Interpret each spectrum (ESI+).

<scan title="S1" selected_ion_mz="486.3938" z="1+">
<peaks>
  <Peak moz="57.071" intensity="122" assignment="C4H9+"/>
  <Peak moz="62.982" intensity="11"/>
  <Peak moz="74.097" intensity="999" assignment="C4H12N+"/>
  <Peak moz="75.100" intensity="49"/>
  <Peak moz="80.948" intensity="96"/>
  <Peak moz="89.060" intensity="20"/>
  <Peak moz="90.977" intensity="129"/>
  <Peak moz="129.988" intensity="23"/>
  <Peak moz="158.964" intensity="48"/>
  <Peak moz="216.923" intensity="37"/>
  <Peak moz="226.952" intensity="29"/>
  <Peak moz="265.062" intensity="42"/>
  <Peak moz="321.124" intensity="33"/>
  <Peak moz="377.188" intensity="66"/>
</peaks>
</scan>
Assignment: Tentative composition C31H52NO3+. It comes off at 627 s.

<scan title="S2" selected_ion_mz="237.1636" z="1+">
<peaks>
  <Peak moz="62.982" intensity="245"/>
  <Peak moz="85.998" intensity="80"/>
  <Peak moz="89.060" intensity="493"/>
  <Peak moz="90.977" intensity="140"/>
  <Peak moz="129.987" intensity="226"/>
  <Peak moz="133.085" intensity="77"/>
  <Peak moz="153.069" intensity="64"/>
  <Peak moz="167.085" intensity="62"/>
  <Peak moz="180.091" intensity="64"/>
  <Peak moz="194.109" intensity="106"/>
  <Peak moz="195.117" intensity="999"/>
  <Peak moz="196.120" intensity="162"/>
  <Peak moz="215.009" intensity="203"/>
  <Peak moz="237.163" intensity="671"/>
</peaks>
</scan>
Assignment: Losses from the precursor: C3H6 to 195.117. By mass alone: 89.060 C4H9O2+. It comes off at 628 s.

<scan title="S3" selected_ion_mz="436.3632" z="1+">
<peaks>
  <Peak moz="57.071" intensity="183" assignment="C4H9+"/>
  <Peak moz="71.086" intensity="98" assignment="C5H11+"/>
  <Peak moz="73.029" intensity="110" assignment="C3H5O2+"/>
  <Peak moz="74.097" intensity="720" assignment="C4H12N+"/>
  <Peak moz="75.100" intensity="42"/>
  <Peak moz="80.948" intensity="47"/>
  <Peak moz="85.102" intensity="49" assignment="C6H13+"/>
  <Peak moz="89.060" intensity="999"/>
  <Peak moz="90.977" intensity="41"/>
  <Peak moz="133.086" intensity="481"/>
  <Peak moz="151.097" intensity="49" assignment="C6H15O4+"/>
  <Peak moz="177.112" intensity="71"/>
  <Peak moz="195.122" intensity="62"/>
  <Peak moz="239.149" intensity="202" assignment="C10H23O6+"/>
</peaks>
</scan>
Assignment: Tentative composition C23H50NO6+. It comes off at 630 s.

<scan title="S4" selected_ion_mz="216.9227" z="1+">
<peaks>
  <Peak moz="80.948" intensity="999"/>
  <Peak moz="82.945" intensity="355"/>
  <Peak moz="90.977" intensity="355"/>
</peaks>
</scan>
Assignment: Probably not a sample metabolite as such: salt cluster ion, C2O2ClF3Na3+. It comes off at 630 s.

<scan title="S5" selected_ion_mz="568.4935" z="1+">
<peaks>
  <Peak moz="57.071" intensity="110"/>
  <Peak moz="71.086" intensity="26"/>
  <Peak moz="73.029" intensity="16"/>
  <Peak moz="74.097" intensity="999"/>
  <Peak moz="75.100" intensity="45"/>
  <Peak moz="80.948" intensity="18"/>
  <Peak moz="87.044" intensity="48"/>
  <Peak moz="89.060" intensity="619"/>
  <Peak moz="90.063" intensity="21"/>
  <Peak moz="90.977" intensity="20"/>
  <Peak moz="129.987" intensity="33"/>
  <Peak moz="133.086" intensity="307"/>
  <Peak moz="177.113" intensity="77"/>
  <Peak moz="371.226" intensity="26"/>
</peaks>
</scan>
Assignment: By mass alone: 133.086 C6H13O3+, 89.060 C4H9O2+, 74.097 C4H12N+. It comes off at 630 s.

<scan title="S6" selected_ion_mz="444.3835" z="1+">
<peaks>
  <Peak moz="57.071" intensity="126" assignment="C4H9+"/>
  <Peak moz="69.071" intensity="28"/>
  <Peak moz="71.964" intensity="27"/>
  <Peak moz="73.029" intensity="55" assignment="C3H5O2+"/>
  <Peak moz="74.097" intensity="999" assignment="C4H12N+"/>
  <Peak moz="75.100" intensity="25"/>
  <Peak moz="89.060" intensity="29"/>
  <Peak moz="90.977" intensity="63"/>
  <Peak moz="91.057" intensity="27"/>
  <Peak moz="103.123" intensity="24"/>
  <Peak moz="135.003" intensity="32"/>
  <Peak moz="361.879" intensity="26"/>
</peaks>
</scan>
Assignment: Tentative composition C29H50NO2+. It comes off at 631 s.

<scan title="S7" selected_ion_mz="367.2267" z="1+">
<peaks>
  <Peak moz="57.071" intensity="999" assignment="C4H9+"/>
  <Peak moz="58.074" intensity="63"/>
  <Peak moz="69.070" intensity="62" assignment="C5H9+"/>
  <Peak moz="74.097" intensity="740"/>
  <Peak moz="95.086" intensity="56" assignment="C7H11+"/>
  <Peak moz="237.091" intensity="200" assignment="C16H13O2+"/>
  <Peak moz="255.101" intensity="100"/>
  <Peak moz="293.152" intensity="192"/>
  <Peak moz="294.158" intensity="80"/>
  <Peak moz="321.224" intensity="54"/>
  <Peak moz="349.216" intensity="481" assignment="C24H29O2+ loss of H2O"/>
  <Peak moz="350.219" intensity="190"/>
  <Peak moz="353.211" intensity="117"/>
  <Peak moz="367.224" intensity="82" assignment="C24H31O3+ (precursor)"/>
</peaks>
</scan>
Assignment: C24H31O3+; most likely C24H30O3 as [M+H]+. No structure assigned. It comes off at 632 s.

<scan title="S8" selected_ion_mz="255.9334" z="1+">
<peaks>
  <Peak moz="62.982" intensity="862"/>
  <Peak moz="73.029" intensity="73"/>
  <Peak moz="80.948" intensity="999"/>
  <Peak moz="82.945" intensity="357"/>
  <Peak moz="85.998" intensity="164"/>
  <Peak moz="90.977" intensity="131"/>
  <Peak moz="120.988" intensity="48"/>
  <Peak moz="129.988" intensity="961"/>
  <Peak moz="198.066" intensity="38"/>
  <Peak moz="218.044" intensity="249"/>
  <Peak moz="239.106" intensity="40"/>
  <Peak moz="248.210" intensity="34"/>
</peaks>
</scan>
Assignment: Reads as inorganic or metal-containing ion. It comes off at 633 s.

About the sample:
Source given for the study: environmental samples
Mass spectrometer: Q Exactive HF
Preparation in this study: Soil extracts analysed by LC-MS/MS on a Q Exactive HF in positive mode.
Method: positive mode LC-MS/MS, Q Exactive HF
Setting: forest
Material: forest soil
Data set: Tuebingen Forest Soil Meta-Metabolome
